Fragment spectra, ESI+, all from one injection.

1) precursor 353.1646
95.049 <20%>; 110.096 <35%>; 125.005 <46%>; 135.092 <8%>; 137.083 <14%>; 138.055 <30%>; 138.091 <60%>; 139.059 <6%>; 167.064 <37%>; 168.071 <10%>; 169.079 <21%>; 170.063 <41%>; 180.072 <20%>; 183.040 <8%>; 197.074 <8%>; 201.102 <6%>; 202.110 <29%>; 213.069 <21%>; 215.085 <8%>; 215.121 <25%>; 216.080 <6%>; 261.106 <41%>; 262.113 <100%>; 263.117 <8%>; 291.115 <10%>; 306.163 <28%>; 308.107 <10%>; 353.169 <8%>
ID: Small ions: 138.091 C8H12NO+, 138.055 C7H8NO2+, 135.092 C8H11N2+, 110.096 C7H12N+. No formula scored well. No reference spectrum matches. Retention 1.6 min.

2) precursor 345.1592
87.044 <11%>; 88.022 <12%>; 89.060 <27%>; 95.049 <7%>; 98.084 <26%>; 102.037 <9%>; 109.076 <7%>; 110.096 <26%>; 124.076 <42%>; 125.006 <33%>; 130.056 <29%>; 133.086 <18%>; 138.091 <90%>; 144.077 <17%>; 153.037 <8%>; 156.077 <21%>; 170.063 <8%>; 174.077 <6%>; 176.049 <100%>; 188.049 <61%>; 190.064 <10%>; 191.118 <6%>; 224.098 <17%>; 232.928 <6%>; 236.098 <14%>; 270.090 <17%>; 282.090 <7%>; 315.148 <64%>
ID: Losses from the precursor: CH2O to 315.148. Small ions: 138.091 C8H12NO+, 124.076 C7H10NO+, 110.096 C7H12N+, 109.076 C6H9N2+, 89.060 C4H9O2+, 87.044 C4H7O2+. Possible markers: 89.060 (polyethylene glycol unit). Ranked ion formulas (unconfirmed): C14H25N4O4S+ (100% of fragment height). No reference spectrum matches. Retention 1.6 min.

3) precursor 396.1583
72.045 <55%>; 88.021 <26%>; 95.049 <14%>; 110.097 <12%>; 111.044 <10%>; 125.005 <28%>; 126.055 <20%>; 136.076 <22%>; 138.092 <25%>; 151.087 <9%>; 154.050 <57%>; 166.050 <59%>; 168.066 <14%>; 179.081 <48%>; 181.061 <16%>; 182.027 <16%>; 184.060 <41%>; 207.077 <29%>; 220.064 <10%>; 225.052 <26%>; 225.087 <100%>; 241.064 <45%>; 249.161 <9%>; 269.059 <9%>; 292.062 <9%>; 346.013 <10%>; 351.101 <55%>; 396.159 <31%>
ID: Likely formula C18H25N3O5S ([M+H]+, ion C18H26N3O5S+). Confidence 0.75. Retention 1.6 min.
Peak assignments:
m/z 72.045 C3H6NO+
m/z 88.021 C3H6NS+
m/z 95.049 C6H7O+
m/z 110.097 C7H12N+
m/z 111.044 C6H7O2+
m/z 125.005 C6H5OS+
m/z 126.055 C6H8NO2+
m/z 136.076 C8H10NO+
m/z 138.092 C8H12NO+
m/z 151.087 C8H11N2O+
m/z 154.050 C7H8NO3+
m/z 166.050 C8H8NO3+
m/z 168.066 C8H10NO3+
m/z 179.081 C9H11N2O2+
m/z 181.061 C8H9N2O3+
m/z 182.027 C8H8NO2S+
m/z 184.060 C8H10NO4+
m/z 207.077 C10H11N2O3+
m/z 220.064 C8H14NO4S+
m/z 225.087 C10H13N2O4+
m/z 241.064 C10H13N2O3S+
m/z 269.059 C11H13N2O4S+
m/z 292.062 C14H14NO4S+
m/z 351.101 C16H19N2O5S+ loss of C2H7N
m/z 396.159 C18H26N3O5S+ precursor

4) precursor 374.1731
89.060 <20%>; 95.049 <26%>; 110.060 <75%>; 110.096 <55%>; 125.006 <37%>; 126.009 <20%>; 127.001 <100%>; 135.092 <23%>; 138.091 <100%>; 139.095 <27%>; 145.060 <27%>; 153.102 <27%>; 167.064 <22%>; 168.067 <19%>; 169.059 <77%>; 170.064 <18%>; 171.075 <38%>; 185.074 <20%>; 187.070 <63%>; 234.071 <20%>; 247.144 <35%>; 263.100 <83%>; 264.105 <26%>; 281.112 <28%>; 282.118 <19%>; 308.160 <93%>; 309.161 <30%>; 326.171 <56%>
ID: Losses from the precursor: CH4S to 326.171. Small ions: 138.091 C8H12NO+, 135.092 C8H11N2+, 110.096 C7H12N+, 110.060 C6H8NO+, 89.060 C4H9O2+. Possible markers: 89.060 (polyethylene glycol unit). No formula scored well. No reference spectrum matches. Retention 1.6 min.

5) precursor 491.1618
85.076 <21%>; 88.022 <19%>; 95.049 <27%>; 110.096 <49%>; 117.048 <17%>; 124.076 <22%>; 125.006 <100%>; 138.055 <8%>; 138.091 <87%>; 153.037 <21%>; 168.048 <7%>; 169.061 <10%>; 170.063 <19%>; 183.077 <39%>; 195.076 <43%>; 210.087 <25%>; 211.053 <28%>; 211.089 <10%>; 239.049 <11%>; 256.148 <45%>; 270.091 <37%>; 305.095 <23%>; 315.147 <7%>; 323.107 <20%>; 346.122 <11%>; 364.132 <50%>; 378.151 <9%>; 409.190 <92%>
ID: Small ions: 169.061 C7H9N2O3+, 138.091 C8H12NO+, 138.055 C7H8NO2+, 124.076 C7H10NO+, 110.096 C7H12N+, 95.049 C6H7O+, 85.076 C4H9N2+. No formula scored well. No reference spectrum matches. Retention 1.6 min.

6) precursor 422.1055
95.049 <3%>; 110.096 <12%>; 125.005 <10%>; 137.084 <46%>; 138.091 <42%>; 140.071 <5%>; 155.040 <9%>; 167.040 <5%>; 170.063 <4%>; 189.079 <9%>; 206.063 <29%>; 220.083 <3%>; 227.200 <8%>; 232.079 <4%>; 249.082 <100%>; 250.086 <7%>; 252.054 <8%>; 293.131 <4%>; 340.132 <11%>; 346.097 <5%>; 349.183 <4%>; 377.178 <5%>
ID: Tentative composition C17H21NNaO10+. Another ion of the same compound would help confirm this. Confidence 0.66. Retention 1.7 min.
Peak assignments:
m/z 110.096 C7H12N+
m/z 137.084 C8H11NO+•
m/z 138.091 C8H12NO+
m/z 140.071 C7H10NO2+
m/z 206.063 C5H13NNaO6+

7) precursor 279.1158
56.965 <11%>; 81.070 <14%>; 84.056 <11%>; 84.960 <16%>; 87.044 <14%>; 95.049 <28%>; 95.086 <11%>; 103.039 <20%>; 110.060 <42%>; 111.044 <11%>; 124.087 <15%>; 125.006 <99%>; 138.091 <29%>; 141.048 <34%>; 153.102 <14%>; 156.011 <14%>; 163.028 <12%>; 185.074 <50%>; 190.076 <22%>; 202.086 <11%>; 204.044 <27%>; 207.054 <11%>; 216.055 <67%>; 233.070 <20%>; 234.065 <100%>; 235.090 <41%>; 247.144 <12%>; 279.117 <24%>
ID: Small ions: 153.102 C8H13N2O+, 110.060 C6H8NO+, 95.086 C7H11+, 95.049 C6H7O+, 87.044 C4H7O2+, 81.070 C6H9+. No formula scored well. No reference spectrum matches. Retention 1.7 min.

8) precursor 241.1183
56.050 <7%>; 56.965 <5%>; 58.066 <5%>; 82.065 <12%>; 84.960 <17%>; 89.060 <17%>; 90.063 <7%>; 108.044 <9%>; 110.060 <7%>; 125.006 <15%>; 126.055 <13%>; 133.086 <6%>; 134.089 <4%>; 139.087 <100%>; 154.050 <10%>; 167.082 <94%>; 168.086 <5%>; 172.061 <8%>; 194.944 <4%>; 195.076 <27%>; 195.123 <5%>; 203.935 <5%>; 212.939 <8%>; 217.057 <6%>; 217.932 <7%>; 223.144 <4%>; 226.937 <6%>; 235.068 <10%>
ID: Likely formula C11H16N2O4 ([M+H]+, ion C11H17N2O4+). Confidence 0.81. Retention 1.7 min.
Peak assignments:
m/z 56.050 C3H6N+
m/z 58.066 C3H8N+
m/z 82.065 C5H8N+
m/z 89.060 C4H9O2+
m/z 108.044 C6H6NO+
m/z 110.060 C6H8NO+
m/z 126.055 C6H8NO2+
m/z 139.087 C7H11N2O+
m/z 154.050 C7H8NO3+ loss of C4H9NO
m/z 167.082 C8H11N2O2+ loss of C3H6O2
m/z 172.061 C7H10NO4+ loss of C4H7N
m/z 195.076 C9H11N2O3+ loss of C2H6O

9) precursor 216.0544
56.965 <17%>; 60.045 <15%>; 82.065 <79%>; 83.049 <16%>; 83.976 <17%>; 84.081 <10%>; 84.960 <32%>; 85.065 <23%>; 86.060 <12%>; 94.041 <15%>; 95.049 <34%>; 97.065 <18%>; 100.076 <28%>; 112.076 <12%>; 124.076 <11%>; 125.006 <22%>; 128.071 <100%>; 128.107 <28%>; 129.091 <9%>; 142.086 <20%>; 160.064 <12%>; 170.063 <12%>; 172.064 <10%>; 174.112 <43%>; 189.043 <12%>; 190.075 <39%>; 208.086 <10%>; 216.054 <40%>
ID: Losses from the precursor: HCN to 189.043. Small ions: 142.086 C7H12NO2+, 124.076 C7H10NO+, 97.065 C6H9O+, 95.049 C6H7O+, 86.060 C4H8NO+, 85.065 C5H9O+, 84.081 C5H10N+, 83.049 C5H7O+, 82.065 C5H8N+, 60.045 C2H6NO+. No formula scored well. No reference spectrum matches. Retention 1.7 min.

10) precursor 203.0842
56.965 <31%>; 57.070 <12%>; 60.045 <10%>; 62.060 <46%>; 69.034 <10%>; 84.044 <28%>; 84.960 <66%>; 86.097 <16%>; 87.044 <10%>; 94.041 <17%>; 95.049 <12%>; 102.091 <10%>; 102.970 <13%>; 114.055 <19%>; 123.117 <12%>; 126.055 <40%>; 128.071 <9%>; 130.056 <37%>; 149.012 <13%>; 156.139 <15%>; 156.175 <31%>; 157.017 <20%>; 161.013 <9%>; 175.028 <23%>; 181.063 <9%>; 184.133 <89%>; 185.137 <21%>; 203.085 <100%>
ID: Small ions: 128.071 C6H10NO2+, 123.117 C9H15+, 114.055 C5H8NO2+, 95.049 C6H7O+, 87.044 C4H7O2+, 86.097 C5H12N+, 84.044 C4H6NO+, 69.034 C4H5O+, 62.060 C2H8NO+, 60.045 C2H6NO+, 57.070 C4H9+. Possible markers: 86.097 (leucine or isoleucine immonium), 84.044 (glutamate or glutamine fragment). No formula scored well. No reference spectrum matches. Retention 1.7 min.

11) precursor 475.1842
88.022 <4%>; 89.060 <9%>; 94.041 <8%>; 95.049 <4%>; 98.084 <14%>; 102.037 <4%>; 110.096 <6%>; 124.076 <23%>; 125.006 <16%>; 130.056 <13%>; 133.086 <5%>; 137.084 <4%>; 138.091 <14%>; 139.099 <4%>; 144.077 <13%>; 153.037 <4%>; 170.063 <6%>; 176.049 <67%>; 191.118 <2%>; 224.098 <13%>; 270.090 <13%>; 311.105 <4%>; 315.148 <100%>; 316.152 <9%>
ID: Small ions: 138.091 C8H12NO+, 124.076 C7H10NO+, 110.096 C7H12N+, 89.060 C4H9O2+. No formula scored well. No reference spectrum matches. Retention 1.7 min.

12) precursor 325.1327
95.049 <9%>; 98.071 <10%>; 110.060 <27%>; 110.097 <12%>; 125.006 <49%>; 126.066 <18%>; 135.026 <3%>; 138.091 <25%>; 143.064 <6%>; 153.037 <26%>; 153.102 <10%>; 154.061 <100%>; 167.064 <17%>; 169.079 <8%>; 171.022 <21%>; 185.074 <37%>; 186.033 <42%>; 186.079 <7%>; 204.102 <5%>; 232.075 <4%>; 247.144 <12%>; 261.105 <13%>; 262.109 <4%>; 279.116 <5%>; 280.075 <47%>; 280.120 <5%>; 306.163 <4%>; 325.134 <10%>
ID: Likely formula C14H20N4O3S ([M+H]+, ion C14H21N4O3S+). Likely class: Organonitrogen compounds. Confidence 0.75. Retention 1.7 min.
Peak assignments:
m/z 95.049 C6H7O+
m/z 98.071 C4H8N3+
m/z 110.060 C6H8NO+
m/z 110.097 C7H12N+
m/z 125.006 C6H5OS+
m/z 126.066 C5H8N3O+
m/z 138.091 C8H12NO+
m/z 143.064 C6H11N2S+
m/z 153.037 C8H9OS+
m/z 153.102 C8H13N2O+
m/z 154.061 C6H8N3O2+
m/z 167.064 C8H11N2S+
m/z 169.079 C8H13N2S+
m/z 185.074 C8H13N2OS+
m/z 186.033 C6H8N3O2S+
m/z 204.102 C12H14NO2+
m/z 247.144 C14H19N2O2+ loss of H2N2OS
m/z 280.075 C12H14N3O3S+ loss of C2H7N
m/z 325.134 C14H21N4O3S+ precursor
Structure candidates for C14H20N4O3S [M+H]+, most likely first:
CN(C)Cc1ccc(CSCCNc2[nH]ccc2[N+](=O)[O-])o1, p=0.43
not listed, p=0.57

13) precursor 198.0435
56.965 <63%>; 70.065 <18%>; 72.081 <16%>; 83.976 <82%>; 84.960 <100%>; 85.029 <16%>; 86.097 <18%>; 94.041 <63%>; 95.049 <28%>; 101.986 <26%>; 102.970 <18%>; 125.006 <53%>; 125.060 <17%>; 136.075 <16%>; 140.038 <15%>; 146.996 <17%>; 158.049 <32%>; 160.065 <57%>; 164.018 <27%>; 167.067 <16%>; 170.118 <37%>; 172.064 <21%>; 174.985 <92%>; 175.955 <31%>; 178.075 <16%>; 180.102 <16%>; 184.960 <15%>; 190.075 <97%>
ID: Small ions: 95.049 C6H7O+, 72.081 C4H10N+, 70.065 C4H8N+. Possible markers: 70.065 (proline immonium). No formula scored well. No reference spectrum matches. Retention 1.7 min.

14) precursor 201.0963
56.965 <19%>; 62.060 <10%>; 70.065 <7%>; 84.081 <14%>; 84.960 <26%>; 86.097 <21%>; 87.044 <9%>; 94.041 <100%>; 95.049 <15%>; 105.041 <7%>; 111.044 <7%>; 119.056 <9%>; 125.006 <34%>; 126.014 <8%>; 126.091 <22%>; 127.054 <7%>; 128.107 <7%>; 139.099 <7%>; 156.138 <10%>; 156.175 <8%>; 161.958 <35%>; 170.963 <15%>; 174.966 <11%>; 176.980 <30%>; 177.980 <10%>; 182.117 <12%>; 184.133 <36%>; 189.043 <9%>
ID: Small ions: 111.044 C6H7O2+, 95.049 C6H7O+, 87.044 C4H7O2+, 62.060 C2H8NO+. No formula scored well. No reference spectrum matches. Retention 1.7 min.

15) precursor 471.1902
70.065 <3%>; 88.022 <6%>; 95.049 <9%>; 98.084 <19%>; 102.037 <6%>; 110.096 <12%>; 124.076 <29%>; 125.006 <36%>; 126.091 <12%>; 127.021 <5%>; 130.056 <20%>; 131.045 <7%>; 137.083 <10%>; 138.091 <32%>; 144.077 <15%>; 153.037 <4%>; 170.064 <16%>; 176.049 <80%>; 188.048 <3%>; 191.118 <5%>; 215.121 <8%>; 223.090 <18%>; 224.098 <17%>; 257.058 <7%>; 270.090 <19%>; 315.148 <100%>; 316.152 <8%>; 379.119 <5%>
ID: Small ions: 138.091 C8H12NO+, 110.096 C7H12N+, 95.049 C6H7O+. No formula scored well. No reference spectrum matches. Retention 1.8 min.

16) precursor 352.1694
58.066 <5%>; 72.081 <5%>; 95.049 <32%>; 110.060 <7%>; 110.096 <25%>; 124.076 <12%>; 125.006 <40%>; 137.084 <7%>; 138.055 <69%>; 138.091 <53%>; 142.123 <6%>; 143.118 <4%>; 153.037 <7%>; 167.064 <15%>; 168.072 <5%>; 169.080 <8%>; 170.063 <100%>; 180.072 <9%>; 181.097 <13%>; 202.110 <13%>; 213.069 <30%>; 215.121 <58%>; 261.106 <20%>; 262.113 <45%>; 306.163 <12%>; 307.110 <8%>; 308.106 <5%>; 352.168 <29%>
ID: Losses from the precursor: CH2O2 to 306.163, C3H9NO2 to 261.106. Small ions: 142.123 C8H16NO+, 138.091 C8H12NO+, 138.055 C7H8NO2+, 124.076 C7H10NO+, 110.096 C7H12N+, 110.060 C6H8NO+, 95.049 C6H7O+. Ranked ion formulas (unconfirmed): C17H26N3O3S+ (100% of fragment height). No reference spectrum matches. Retention 1.8 min.

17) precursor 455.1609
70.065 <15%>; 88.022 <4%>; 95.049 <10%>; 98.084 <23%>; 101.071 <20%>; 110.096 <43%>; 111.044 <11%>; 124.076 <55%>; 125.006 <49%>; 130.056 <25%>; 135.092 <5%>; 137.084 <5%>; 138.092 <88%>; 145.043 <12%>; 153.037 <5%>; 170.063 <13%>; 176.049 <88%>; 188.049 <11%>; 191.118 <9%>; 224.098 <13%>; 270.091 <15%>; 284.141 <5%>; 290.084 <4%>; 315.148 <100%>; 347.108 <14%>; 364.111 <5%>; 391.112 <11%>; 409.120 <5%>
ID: Small ions: 138.092 C8H12NO+, 124.076 C7H10NO+, 110.096 C7H12N+, 101.071 C4H9N2O+, 95.049 C6H7O+, 70.065 C4H8N+. No formula scored well. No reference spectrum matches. Retention 1.8 min.

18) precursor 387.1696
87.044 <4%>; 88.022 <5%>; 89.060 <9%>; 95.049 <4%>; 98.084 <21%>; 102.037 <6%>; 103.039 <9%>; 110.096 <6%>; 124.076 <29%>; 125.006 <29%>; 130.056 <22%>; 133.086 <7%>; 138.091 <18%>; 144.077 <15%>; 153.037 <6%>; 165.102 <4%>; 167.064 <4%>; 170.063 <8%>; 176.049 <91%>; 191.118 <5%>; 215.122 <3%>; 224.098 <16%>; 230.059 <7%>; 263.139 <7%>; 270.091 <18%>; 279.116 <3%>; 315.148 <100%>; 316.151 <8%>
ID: Small ions: 138.091 C8H12NO+, 124.076 C7H10NO+, 110.096 C7H12N+, 103.039 C4H7O3+, 89.060 C4H9O2+. Ranked ion formulas (unconfirmed): C16H27N4O5S+ (97% of fragment height). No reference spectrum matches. Retention 1.8 min.

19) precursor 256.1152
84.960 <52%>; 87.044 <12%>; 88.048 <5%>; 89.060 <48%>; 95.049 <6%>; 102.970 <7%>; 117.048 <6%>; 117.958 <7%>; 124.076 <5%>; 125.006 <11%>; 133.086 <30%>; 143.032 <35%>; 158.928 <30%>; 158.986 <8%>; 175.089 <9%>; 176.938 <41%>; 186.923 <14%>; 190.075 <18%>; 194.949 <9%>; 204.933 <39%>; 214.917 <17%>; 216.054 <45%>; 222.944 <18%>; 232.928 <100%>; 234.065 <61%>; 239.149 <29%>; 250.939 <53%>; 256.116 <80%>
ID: Tentative composition C10H19NNaO5+. Another ion of the same compound would help confirm this. Much of the strong signal is not assigned to this ion. Retention 1.9 min.

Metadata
Organism or sample type: Homo sapiens
Instrument: Q Exactive
Study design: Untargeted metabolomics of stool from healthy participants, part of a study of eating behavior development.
Extract: ethanol-water (9:1)
Method: C18 RP-UHPLC, Q Exactive, positive mode
Material: stool
Clinical group: healthy
Dataset: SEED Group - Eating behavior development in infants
Keywords: Metabolomics
